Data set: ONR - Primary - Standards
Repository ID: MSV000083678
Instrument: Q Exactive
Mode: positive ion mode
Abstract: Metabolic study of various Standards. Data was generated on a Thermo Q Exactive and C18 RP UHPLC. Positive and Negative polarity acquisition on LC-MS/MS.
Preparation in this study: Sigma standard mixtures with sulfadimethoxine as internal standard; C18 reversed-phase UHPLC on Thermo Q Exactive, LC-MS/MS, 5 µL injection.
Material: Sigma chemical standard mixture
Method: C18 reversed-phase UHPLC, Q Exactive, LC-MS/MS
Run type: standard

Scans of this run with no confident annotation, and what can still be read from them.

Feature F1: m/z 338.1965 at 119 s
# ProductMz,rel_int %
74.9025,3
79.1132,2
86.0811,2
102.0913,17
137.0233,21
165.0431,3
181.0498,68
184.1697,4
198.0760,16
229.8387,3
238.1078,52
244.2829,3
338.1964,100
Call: C18H28NO5+; most likely C18H27NO5 as [M+H]+. No structure assigned. Estimated probability 0.85.
Structure candidates for C18H27NO5 [M+H]+, most likely first: CC1(C)CC(O)CC(C)(C)N1CCOC(=O)c1ccc(O)c(O)c1 (in silico) 14%; none of these 86%
Assigned peaks: m/z 338.1964 C18H28NO5+ precursor; m/z 238.1078 C12H16NO4+; m/z 198.0760 C9H12NO4+; m/z 184.1697 C11H22NO+; m/z 181.0498 C9H9O4+; m/z 137.0233 C7H5O3+; m/z 102.0913 C5H12NO+

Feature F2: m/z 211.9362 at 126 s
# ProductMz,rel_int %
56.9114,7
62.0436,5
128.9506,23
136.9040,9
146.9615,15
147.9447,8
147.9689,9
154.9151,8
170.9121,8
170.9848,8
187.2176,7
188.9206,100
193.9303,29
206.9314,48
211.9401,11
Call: Reads as inorganic or metal-containing ion. Estimated probability 0.80.

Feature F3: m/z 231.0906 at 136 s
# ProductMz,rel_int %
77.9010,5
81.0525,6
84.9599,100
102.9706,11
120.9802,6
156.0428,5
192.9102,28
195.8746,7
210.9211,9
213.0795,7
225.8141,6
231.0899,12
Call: Probably not a sample metabolite as such: calcium adduct ion, CaC9H19O4+. Estimated probability 0.54.

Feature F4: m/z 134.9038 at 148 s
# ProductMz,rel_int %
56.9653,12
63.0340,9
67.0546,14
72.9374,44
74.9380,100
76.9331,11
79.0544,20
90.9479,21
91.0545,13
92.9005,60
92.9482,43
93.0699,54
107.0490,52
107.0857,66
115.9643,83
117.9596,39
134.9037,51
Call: Reads as inorganic or metal-containing ion. Estimated probability 0.80.

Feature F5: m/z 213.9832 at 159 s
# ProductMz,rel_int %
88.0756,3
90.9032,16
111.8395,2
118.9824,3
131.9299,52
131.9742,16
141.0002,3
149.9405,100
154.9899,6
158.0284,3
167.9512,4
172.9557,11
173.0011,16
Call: Reads as inorganic or metal-containing ion. Estimated probability 0.80.

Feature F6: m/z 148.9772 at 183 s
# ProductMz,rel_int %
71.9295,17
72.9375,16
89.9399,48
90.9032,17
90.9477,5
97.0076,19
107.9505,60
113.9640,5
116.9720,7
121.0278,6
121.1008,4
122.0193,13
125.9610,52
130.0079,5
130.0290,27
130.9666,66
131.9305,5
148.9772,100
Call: Reads as inorganic or metal-containing ion. Estimated probability 0.80.

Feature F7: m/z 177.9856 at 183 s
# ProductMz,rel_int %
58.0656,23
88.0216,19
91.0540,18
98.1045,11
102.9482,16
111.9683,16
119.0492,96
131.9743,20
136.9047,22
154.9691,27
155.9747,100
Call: Unknown.

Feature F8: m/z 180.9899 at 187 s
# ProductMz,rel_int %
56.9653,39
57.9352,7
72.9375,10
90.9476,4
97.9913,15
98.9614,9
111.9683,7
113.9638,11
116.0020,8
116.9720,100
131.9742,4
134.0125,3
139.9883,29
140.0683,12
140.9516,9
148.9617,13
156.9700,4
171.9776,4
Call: Reads as inorganic or metal-containing ion. Estimated probability 0.80.

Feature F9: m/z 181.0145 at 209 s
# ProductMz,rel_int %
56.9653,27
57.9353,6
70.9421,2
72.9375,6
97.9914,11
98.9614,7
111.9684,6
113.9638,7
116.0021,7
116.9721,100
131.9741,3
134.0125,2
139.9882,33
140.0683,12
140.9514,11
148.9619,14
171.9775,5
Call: Reads as inorganic or metal-containing ion. Estimated probability 0.80.

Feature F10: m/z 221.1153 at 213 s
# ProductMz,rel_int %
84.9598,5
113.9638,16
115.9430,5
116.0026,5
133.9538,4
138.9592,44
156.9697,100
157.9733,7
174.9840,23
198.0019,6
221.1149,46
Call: Reads as inorganic or metal-containing ion. Estimated probability 0.80.

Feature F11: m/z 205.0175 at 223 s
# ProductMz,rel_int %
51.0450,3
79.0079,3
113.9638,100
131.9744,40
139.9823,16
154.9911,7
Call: Reads as inorganic or metal-containing ion. Estimated probability 0.80.

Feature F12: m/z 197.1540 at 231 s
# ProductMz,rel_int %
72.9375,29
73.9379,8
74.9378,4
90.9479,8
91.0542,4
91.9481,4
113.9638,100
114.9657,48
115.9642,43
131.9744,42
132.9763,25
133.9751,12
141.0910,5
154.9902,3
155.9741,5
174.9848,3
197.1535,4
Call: Reads as inorganic or metal-containing ion. Estimated probability 0.80.

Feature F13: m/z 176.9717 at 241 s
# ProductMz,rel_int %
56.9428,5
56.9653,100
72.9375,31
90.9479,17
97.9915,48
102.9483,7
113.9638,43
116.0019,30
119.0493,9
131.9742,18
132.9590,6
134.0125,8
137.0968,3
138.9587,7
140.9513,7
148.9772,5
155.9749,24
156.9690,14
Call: Reads as inorganic or metal-containing ion. Estimated probability 0.80.

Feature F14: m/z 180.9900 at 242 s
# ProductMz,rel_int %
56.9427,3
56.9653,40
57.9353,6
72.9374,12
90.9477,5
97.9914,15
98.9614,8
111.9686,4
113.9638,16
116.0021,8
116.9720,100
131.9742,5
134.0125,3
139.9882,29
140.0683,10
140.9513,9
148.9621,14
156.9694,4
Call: Reads as inorganic or metal-containing ion. Estimated probability 0.80.

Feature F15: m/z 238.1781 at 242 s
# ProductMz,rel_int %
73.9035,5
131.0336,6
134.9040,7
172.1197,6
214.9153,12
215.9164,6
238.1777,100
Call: Composition C12H25NNaO2+; not identified further. Another ion of the same compound would help confirm this.

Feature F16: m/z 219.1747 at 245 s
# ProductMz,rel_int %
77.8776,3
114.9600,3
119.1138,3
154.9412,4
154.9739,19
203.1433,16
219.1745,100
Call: Ion formula probably C15H23O+.

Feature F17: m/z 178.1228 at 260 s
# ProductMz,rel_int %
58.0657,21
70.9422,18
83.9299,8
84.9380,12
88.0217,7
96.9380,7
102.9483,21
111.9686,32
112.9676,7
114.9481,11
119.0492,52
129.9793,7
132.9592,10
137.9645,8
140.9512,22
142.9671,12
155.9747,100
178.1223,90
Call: Ion formula probably C11H16NO+. The call may need more than this one scan. Much of the strong signal is not assigned to this ion.

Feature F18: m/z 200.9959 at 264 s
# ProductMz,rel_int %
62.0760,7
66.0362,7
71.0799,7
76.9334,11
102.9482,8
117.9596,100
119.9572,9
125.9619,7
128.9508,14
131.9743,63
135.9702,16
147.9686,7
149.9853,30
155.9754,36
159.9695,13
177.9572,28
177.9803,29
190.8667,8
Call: Reads as inorganic or metal-containing ion. Estimated probability 0.80.

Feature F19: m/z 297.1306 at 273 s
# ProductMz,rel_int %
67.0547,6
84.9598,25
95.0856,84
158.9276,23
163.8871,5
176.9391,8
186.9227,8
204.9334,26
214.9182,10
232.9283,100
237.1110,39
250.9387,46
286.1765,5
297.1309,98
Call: C13H22NaO6+; most likely C13H22O6 as [M+Na]+. No structure assigned. Much of the strong signal is not assigned to this ion.

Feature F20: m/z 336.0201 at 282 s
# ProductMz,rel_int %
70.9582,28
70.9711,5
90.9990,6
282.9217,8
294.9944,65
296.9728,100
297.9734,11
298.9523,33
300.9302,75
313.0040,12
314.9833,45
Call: Reads as inorganic or metal-containing ion. Estimated probability 0.80.

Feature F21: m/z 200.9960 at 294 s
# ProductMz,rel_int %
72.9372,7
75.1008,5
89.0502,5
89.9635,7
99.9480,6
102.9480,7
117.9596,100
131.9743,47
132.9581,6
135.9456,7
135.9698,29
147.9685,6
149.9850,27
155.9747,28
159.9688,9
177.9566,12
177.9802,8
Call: Reads as inorganic or metal-containing ion. Estimated probability 0.80.

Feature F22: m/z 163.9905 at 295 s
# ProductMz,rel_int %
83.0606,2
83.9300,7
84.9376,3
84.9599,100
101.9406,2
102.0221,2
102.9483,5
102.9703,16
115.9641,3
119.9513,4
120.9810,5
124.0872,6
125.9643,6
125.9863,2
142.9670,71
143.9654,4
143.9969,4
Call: Reads as inorganic or metal-containing ion. Estimated probability 0.80.

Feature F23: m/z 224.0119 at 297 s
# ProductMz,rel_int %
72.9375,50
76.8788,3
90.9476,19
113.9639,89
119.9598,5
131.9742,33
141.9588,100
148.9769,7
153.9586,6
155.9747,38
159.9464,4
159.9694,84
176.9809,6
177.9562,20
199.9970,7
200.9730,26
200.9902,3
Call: Reads as inorganic or metal-containing ion. Estimated probability 0.80.

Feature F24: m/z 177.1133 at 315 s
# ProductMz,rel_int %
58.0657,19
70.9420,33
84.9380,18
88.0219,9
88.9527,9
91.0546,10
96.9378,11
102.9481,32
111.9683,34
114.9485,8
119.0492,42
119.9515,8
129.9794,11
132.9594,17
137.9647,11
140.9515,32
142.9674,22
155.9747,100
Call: No confident match or formula.

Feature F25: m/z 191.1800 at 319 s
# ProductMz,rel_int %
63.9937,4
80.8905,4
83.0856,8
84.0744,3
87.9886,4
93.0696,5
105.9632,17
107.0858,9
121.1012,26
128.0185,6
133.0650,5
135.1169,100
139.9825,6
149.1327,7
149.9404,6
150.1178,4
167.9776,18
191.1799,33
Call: Composition C14H23+; not identified further. A better scan would help confirm this. Estimated probability 0.96.
Assigned peaks: m/z 191.1799 C14H23+ precursor; m/z 149.1327 C11H17+; m/z 135.1169 C10H15+; m/z 121.1012 C9H13+; m/z 107.0858 C8H11+; m/z 93.0696 C7H9+; m/z 83.0856 C6H11+
